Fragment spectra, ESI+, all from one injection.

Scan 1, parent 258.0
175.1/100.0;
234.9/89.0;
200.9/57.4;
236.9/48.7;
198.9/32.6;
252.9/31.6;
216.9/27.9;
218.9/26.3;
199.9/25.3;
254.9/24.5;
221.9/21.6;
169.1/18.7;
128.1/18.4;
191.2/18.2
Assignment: Reads as inorganic or metal-containing ion. RT = 311 s

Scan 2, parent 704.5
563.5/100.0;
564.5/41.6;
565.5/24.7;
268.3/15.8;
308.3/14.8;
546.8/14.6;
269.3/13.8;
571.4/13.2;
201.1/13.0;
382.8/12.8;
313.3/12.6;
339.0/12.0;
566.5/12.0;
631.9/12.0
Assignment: Ion formula probably C41H71NO6P+. A better scan would help confirm this. RT = 501 s

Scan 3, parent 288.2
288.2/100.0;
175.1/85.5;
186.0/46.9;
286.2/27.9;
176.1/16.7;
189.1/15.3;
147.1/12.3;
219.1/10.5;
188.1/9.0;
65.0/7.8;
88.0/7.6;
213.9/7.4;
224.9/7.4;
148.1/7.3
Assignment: Ion formula probably C18H27NP+. RT = 504 s

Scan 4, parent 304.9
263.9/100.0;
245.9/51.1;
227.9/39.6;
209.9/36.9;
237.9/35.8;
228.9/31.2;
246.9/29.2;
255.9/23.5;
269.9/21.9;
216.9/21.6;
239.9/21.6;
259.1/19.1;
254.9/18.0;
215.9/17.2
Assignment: Reads as inorganic or metal-containing ion. RT = 837 s

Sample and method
Organism or sample type: Pseudomonas aeruginosa
MS platform: maXis
Study design: Crude extracts of Pseudomonas aeruginosa clinical isolates were profiled by LC-MS, with PAO1 reference strain runs and blanks included.
Run details: method: maXis; extract: crude extract; strain: clinical isolate
Dataset: Pseudomonas aeruginosa clinic isolates crude extraction Dataset
